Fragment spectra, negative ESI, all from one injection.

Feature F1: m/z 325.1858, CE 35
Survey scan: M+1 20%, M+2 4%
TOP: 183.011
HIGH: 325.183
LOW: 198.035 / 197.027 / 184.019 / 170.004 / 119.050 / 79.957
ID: Tentatively 4-dodecan-6-ylbenzenesulfonic acid, CCCCCCC(CCCCC)c1ccc(S(=O)(=O)O)cc1 or a related isomer (C18H30O3S, [M-H]-). Elutes at 55 s.
Peak assignments: 183.011 = C8H7O3S- (C10H22 lost); 325.183 = C18H29O3S- precursor
Structure candidates for C18H30O3S [M-H]-, most likely first: 4-dodecan-3-ylbenzenesulfonic acid, CCCCCCCCCC(CC)c1ccc(S(=O)(=O)O)cc1, p=30%; 4-dodecan-2-ylbenzenesulfonic acid, CCCCCCCCCCC(C)c1ccc(S(=O)(=O)O)cc1, p=9%; 4-dodecan-6-ylbenzenesulfonic acid, CCCCCCC(CCCCC)c1ccc(S(=O)(=O)O)cc1, p=3%; 4-(4,6,8-trimethylnonan-3-yl)benzenesulfonic acid, CCC(c1ccc(S(=O)(=O)O)cc1)C(C)CC(C)CC(C)C, p=3%; other, p=55%

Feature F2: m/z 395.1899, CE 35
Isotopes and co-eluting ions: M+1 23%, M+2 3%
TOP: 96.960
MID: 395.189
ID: Tentatively pregnenolone sulfate, CC(=O)C1CCC2C3CC=C4CC(OS(=O)(=O)O)CCC4(C)C3CCC12C (C21H32O5S, [M-H]-). Likely class: Steroids and steroid derivatives. This scan alone may not settle the call. Elutes at 56 s.
Peak assignments: 96.960 = HO4S-; 395.189 = C21H31O5S- precursor
Structure candidates for C21H32O5S [M-H]-, most likely first: pregnenolone sulfate, CC(=O)C1CCC2C3CC=C4CC(OS(=O)(=O)O)CCC4(C)C3CCC12C, p=61%; other, p=39%

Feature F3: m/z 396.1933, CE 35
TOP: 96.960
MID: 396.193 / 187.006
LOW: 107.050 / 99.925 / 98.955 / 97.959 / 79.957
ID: Tentatively pregnenolone sulfate, CC(=O)C1CCC2C3CC=C4CC(OS(=O)(=O)O)CCC4(C)C3CCC12C (C21H32O5S, [M-H]-). What was isolated is the M+1 isotope of that ion. Elutes at 57 s.

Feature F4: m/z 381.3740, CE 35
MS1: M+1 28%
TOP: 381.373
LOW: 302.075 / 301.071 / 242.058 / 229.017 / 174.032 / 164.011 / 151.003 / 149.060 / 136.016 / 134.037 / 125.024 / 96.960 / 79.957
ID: Composition C25H49O2-; not identified further. Another ion of the same compound would help confirm this. Elutes at 57 s.

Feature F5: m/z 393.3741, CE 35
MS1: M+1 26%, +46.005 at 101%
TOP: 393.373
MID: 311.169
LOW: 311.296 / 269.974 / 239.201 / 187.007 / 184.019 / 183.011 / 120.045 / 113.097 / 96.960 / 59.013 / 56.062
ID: Composition C26H49O2-; not identified further. Another ion of the same compound would help confirm this. Elutes at 57 s.

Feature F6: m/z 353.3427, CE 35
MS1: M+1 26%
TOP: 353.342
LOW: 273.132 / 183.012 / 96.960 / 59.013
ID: Best ion formula, uncertain: C23H45O2-. Elutes at 57 s.

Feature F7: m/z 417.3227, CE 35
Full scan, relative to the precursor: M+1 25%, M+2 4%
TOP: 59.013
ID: Composition C23H45O6-; not identified further. This scan alone may not settle the call. Elutes at 57 s.
Peak assignments: 59.013 = C2H3O2-

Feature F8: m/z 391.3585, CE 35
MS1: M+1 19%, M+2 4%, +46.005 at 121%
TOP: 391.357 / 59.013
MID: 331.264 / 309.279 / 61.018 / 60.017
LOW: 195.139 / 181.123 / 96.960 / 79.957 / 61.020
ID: Best ion formula, uncertain: C26H47O2-. Elutes at 58 s.
Peak assignments: 59.013 = C2H3O2-; 391.357 = C26H47O2- precursor

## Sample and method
Organism: Homo sapiens
Acquired on: Thermo Orbitrap Fusion Lumos Tribrid
Treatment: CD19 CAR T cell therapy
Clinical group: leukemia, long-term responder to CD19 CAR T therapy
Material: bone marrow serum
Time: day 28 after CAR T infusion
Method: HILIC negative
Sample metadata: sample source: Bone marrow serum
Data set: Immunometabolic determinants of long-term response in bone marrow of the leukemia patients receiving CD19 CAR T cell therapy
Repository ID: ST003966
